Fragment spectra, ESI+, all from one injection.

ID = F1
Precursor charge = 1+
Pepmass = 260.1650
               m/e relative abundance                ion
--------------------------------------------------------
            69.071                  2            C5H9+
            70.066                  1           C4H8N+
            84.082                  1          C5H10N+
            86.097                  1          C5H12N+
           114.092                  5         C6H12NO+
           123.081                  1
           146.118                  3        C7H16NO2+
           156.138                  1         C9H18NO+
           242.175                  4
           243.078                  1
           243.113                  6
           243.149                  1
           243.174                  1
           260.164                100 C16H22NO2+ (precursor)
Assignment: Ion formula C16H22NO2+; adduct and structure open. A better scan would help confirm this. RT 223 s.

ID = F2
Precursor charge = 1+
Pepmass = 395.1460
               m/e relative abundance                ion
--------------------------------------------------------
            70.066                 21           C4H8N+
            86.097                 21          C5H12N+
           124.076                 31         C7H10NO+
           317.112                 24     C14H15N5O4+•
           331.125                 22
           332.115                 25 C18H14N5O2+ (CH5NO2 lost)
           349.137                 31
           350.125                 22 C18H16N5O3+ (CH3NO lost)
           359.120                 21
           363.118                 22
           377.132                 72
           377.173                 33
           378.121                 32 C19H16N5O4+ (NH3 lost)
           395.143                100 C19H19N6O4+ (precursor)
Assignment: Likely formula C19H18N6O4 ([M+H]+, ion C19H19N6O4+). RT 223 s.
Ranked candidates for C19H18N6O4 [M+H]+: CC(O)CNc1nccc(-c2cn(CC#N)nc2-c2cc(O)cc(C(=O)O)c2)n1 (in silico), p=11% | none of these, p=89%

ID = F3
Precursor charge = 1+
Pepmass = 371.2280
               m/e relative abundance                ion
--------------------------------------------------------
            70.066                  6
            84.045                  4
            86.097                  5
            87.045                  7          C4H7O2+
            89.060                100          C4H9O2+
            90.064                  3
           130.087                  5
           133.086                 53
           141.055                  3
           177.112                 11         C8H17O4+
           293.113                  3
           307.121                  3
           354.119                  4
           371.228                  5 C16H35O9+ (precursor)
Assignment: [M+H]+ of C16H34O9; best candidate, uncertain: Octaethylene glycol, OCCOCCOCCOCCOCCOCCOCCOCCO. RT 223 s.
Ranked candidates for C16H34O9 [M+H]+: Octaethylene glycol, OCCOCCOCCOCCOCCOCCOCCOCCO, p=62% | none of these, p=38%

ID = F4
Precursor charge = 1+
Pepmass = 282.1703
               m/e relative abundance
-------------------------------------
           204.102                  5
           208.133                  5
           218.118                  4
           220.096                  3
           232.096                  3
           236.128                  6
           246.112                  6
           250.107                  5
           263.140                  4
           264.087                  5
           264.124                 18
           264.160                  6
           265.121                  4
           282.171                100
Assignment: Likely formula C15H23NO4 ([M+H]+, ion C15H24NO4+). RT 223 s.

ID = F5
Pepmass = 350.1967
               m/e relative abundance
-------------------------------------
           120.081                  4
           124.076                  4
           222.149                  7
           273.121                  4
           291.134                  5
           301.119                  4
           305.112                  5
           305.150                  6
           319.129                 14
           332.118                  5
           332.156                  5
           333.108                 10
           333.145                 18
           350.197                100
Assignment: Fragments with one fitting formula: 120.081 C8H10N+. RT 224 s.

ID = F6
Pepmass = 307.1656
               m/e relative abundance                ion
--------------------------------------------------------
            88.076                 15         C4H10NO+
           206.118                  6       C12H16NO2+
           244.097                  4 C14H14NO3+ (C2H9NO lost)
           247.109                  7 C13H15N2O3+ (C3H8O lost)
           247.145                  5 C14H19N2O2+ (C2H4O2 lost)
           257.091                  5
           261.123                  9 C14H17N2O3+ (C2H6O lost)
           262.106                  6
           275.103                  8
           289.118                 15
           289.155                  9 C16H21N2O3+ (H2O lost)
           290.103                  8
           290.140                  7 C16H20NO4+ (NH3 lost)
           307.168                100 C16H23N2O4+ (precursor)
Assignment: Best ion formula, uncertain: C16H23N2O4+. RT 224 s.

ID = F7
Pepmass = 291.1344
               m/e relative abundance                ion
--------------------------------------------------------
            98.061                 10          C5H8NO+
           101.060                  5          C5H9O2+
           124.076                  5         C7H10NO+
           163.112                  5         C11H15O+
           230.117                  5
           231.115                  7
           232.097                  5 C13H14NO3+ (C2H5NO lost)
           245.132                  9
           246.112                  8
           259.108                  6 C14H15N2O3+ (CH4O lost)
           273.123                 17 C15H17N2O3+ (H2O lost)
           274.106                 10
           274.143                  5
           291.135                100 C15H19N2O4+ (precursor)
Assignment: Likely formula C15H18N2O4 ([M+H]+, ion C15H19N2O4+). RT 224 s.

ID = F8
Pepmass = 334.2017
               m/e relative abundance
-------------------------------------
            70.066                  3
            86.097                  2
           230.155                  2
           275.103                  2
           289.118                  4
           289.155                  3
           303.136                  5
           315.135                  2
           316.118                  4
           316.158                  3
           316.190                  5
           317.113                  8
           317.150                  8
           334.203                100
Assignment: Best ion formula, uncertain: C19H28NO4+. A better scan would help confirm this. RT 225 s.

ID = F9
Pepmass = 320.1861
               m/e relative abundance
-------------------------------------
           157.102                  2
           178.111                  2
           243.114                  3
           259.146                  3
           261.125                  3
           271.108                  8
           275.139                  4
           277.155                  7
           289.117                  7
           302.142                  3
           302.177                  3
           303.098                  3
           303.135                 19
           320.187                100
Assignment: Neutral losses: H2O to 302.177. Fragments with one fitting formula: 157.102 C12H13+. RT 225 s.

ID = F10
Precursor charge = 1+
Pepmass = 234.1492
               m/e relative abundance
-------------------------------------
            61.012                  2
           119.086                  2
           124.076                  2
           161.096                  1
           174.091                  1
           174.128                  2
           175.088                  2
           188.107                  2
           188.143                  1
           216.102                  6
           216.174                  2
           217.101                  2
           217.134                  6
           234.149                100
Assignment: Best ion formula, uncertain: C14H20NO2+. RT 226 s.

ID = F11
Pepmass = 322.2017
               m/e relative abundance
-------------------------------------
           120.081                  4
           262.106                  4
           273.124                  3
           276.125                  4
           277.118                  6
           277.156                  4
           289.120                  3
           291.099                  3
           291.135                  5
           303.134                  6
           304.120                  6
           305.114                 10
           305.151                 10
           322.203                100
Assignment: Best ion formula, uncertain: C18H28NO4+. Another ion of the same compound would help confirm this. RT 226 s.

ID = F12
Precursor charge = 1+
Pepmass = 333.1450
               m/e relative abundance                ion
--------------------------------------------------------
            70.066                 31           C4H8N+
            85.029                 26          C4H5O2+
            98.061                 24          C5H8NO+
           246.113                 26 C14H16NO3+ (C3H5NO2 lost)
           275.102                 26
           289.115                 29
           290.140                 25 C16H20NO4+ (HNCO lost)
           303.099                 28 C15H15N2O5+ (C2H6 lost)
           303.135                 59 C16H19N2O4+ (CH2O lost)
           317.112                 88
           317.150                100
           318.098                 37
           318.134                 58
           318.171                 27
Assignment: Best ion formula, uncertain: C17H21N2O5+. Another ion of the same compound would help confirm this. RT 226 s.

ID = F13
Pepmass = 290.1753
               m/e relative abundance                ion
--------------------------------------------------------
            86.097                  8          C5H12N+
            98.061                  5          C5H8NO+
            99.045                  5          C5H7O2+
           116.071                  3        C5H10NO2+
           138.055                  3         C7H8NO2+
           144.066                  4        C6H10NO3+
           176.092                  8
           230.118                  4 C14H16NO2+ (C3H8O lost)
           245.128                  4
           259.107                  3
           272.165                  4 C17H22NO2+ (H2O lost)
           273.123                  8
           274.108                  3
           290.176                100 C17H24NO3+ (precursor)
Assignment: Best ion formula, uncertain: C17H24NO3+. RT 226 s.

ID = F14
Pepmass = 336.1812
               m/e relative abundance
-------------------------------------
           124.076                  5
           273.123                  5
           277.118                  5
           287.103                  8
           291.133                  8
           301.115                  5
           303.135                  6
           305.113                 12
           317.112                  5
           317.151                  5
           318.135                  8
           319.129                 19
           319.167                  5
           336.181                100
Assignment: Not annotated. RT 226 s.

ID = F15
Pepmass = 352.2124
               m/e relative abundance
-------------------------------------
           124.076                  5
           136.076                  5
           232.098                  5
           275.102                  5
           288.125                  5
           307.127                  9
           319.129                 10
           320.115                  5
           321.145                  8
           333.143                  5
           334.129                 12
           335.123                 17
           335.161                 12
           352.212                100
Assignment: Best ion formula, uncertain: C19H30NO5+. This spectrum alone may not be enough to confirm it. RT 227 s.

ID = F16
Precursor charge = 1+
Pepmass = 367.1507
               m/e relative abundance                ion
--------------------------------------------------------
           124.076                 14         C7H10NO+
           136.076                 14         C8H10NO+
           164.071                 18        C9H10NO2+
           304.119                 15 C16H18NO5+ (CH5NO2 lost)
           307.130                 14 C15H19N2O5+ (C2H4O2 lost)
           317.113                 21 C16H17N2O5+ (CH6O2 lost)
           321.144                 14 C16H21N2O5+ (CH2O2 lost)
           331.126                 15
           332.114                 16 C17H18NO6+ (H2O + NH3 lost)
           335.124                 32 C16H19N2O6+ (CH4O lost)
           349.139                 55
           350.120                 26
           350.160                 15
           367.150                100 C17H23N2O7+ (precursor)
Assignment: Ion formula C17H23N2O7+; adduct and structure open. RT 227 s.

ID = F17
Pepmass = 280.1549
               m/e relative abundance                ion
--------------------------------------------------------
            91.055                  9            C7H7+
           192.102                  9 C11H14NO2+ (C4H8O2 lost)
           202.086                 11 C12H12NO2+ (C3H10O2 lost)
           220.097                 12 C12H14NO3+ (C3H8O lost)
           230.081                 10
           234.112                 12 C13H16NO3+ (C2H6O lost)
           248.091                 19
           249.087                 10
           249.125                 10
           261.125                 12
           262.108                 23
           262.145                 12 C15H20NO3+ (H2O lost)
           263.140                 16
           280.156                100 C15H22NO4+ (precursor)
Assignment: Best ion formula, uncertain: C15H22NO4+. RT 227 s.

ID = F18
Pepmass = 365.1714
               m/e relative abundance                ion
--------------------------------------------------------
            70.066                  5           C4H8N+
           120.081                  7          C8H10N+
           136.076                  6         C8H10NO+
           315.134                  8 C17H19N2O4+ (CH6O2 lost)
           319.127                  8
           332.186                 18
           333.109                  5
           333.147                  8 C17H21N2O5+ (CH4O lost)
           333.190                  6
           347.124                 14
           347.163                 13 C18H23N2O5+ (H2O lost)
           348.107                  7
           348.148                  7
           365.173                100 C18H25N2O6+ (precursor)
Assignment: Best ion formula, uncertain: C18H25N2O6+. A better scan would help confirm this. RT 228 s.

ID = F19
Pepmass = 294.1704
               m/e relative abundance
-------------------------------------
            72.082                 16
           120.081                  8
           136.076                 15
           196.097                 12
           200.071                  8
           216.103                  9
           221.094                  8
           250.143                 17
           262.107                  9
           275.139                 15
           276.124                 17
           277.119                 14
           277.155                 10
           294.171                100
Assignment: Best ion formula, uncertain: C16H24NO4+. RT 228 s.

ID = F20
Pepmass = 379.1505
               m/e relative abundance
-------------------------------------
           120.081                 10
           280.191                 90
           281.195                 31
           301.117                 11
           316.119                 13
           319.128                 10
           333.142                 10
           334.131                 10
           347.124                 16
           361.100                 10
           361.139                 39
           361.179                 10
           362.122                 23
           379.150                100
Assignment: Best ion formula, uncertain: C18H23N2O7+. A better scan would help confirm this. RT 228 s.

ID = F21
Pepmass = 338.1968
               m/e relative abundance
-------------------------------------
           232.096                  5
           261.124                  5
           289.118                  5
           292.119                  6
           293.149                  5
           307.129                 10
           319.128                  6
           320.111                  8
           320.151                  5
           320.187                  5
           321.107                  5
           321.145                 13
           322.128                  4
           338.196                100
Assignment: Ion formula C18H28NO5+; adduct and structure open. A better scan would help confirm this. RT 229 s.

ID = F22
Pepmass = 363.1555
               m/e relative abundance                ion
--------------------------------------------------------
           271.099                  5
           277.119                  6 C14H17N2O4+ (C4H6O2 lost)
           285.123                  6 C16H17N2O3+ (C2H6O3 lost)
           303.133                  6
           317.107                  5
           317.147                 10
           318.139                  5
           331.128                  9
           332.187                 30
           345.104                  7
           345.144                 23 C18H21N2O5+ (H2O lost)
           346.133                 10
           346.168                  5
           363.156                100 C18H23N2O6+ (precursor)
Assignment: Best ion formula, uncertain: C18H23N2O6+. A better scan would help confirm this. RT 229 s.

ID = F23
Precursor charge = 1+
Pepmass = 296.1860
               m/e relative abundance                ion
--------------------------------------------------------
            72.082                  6          C4H10N+
           136.076                  5         C8H10NO+
           149.096                  4         C10H13O+
           165.091                  4        C10H13O2+
           196.097                  4       C10H14NO3+
           222.148                  4
           250.107                  4
           250.144                 12 C14H20NO3+ (C2H6O lost)
           251.143                  5
           278.103                  7
           278.140                  7
           278.177                  4 C16H24NO3+ (H2O lost)
           279.135                  4
           296.186                100 C16H26NO4+ (precursor)
Assignment: Likely formula C16H25NO4 ([M+H]+, ion C16H26NO4+). RT 230 s.

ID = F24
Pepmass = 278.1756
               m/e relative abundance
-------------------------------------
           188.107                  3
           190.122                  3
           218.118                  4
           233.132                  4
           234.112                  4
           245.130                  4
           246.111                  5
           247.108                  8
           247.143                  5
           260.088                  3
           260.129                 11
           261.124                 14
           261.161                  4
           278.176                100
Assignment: Best ion formula, uncertain: C16H24NO3+. RT 230 s.

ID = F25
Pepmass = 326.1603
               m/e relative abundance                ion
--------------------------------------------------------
            74.025                 35         C2H4NO2+
           133.101                 29
           175.112                 67         C12H15O+
           203.107                 76        C13H15O2+
           234.112                 31 C13H16NO3+ (C3H8O3 lost)
           251.139                100
           252.143                 27
           266.163                 61
           280.119                 30 C14H18NO5+ (C2H6O lost)
           280.153                 35
           308.113                 52
           310.154                 51
           311.155                 35
           326.160                 92 C16H24NO6+ (precursor)
Assignment: Likely formula C16H23NO6 ([M+H]+, ion C16H24NO6+). RT 230 s.

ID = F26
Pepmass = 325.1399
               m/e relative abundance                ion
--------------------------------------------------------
           124.112                 39          C8H14N+
           175.112                 24         C12H15O+
           203.105                 20
           251.139                100 C13H19N2O3+ (C2H2O3 lost)
           262.108                 16 C14H16NO4+ (CH5NO2 lost)
           266.162                 75
           279.134                 16 C14H19N2O4+ (CH2O2 lost)
           280.118                 25 C14H18NO5+ (CH3NO lost)
           293.114                 31 C14H17N2O5+ (CH4O lost)
           307.129                 44 C15H19N2O5+ (H2O lost)
           307.167                 22
           308.114                 33 C15H18NO6+ (NH3 lost)
           310.152                 72
           325.139                 83 C15H21N2O6+ (precursor)
Assignment: Best ion formula, uncertain: C15H21N2O6+. RT 231 s.

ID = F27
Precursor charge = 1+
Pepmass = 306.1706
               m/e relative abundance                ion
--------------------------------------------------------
            88.076                  6         C4H10NO+
           247.109                  4
           247.145                  3
           261.123                  6
           273.124                  4
           274.147                  3
           275.104                  3
           275.139                  3
           287.139                  3
           288.126                  5
           288.160                  5 C17H22NO3+ (H2O lost)
           289.119                  9
           289.155                  6
           306.170                100 C17H24NO4+ (precursor)
Assignment: Best ion formula, uncertain: C17H24NO4+. RT 231 s.

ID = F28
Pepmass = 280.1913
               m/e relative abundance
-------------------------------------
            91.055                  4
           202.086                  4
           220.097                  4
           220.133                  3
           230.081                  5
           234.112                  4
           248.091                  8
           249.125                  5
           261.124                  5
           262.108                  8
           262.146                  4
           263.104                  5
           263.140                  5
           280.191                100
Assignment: Best ion formula, uncertain: C16H26NO3+. RT 231 s.

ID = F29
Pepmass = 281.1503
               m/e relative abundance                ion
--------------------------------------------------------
            91.055                  6            C7H7+
           124.076                  5         C7H10NO+
           190.086                  5 C11H12NO2+ (C3H9NO2 lost)
           218.117                  8
           221.129                  9 C12H17N2O2+ (C2H4O2 lost)
           236.128                  9 C13H18NO3+ (CH3NO lost)
           246.112                  6 C14H16NO3+ (H2O + NH3 lost)
           249.125                 10 C13H17N2O3+ (CH4O lost)
           263.104                 12
           263.139                 11 C14H19N2O3+ (H2O lost)
           263.176                  7
           264.087                 10
           264.124                 19 C14H18NO4+ (NH3 lost)
           281.151                100 C14H21N2O4+ (precursor)
Assignment: Likely formula C14H20N2O4 ([M+H]+, ion C14H21N2O4+). RT 232 s.

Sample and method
Listed for the study as a whole: Synechococcus, environmental samples
Instrument: Q Exactive
Material: marine DOM
Method: Pos mode, MS2
Project: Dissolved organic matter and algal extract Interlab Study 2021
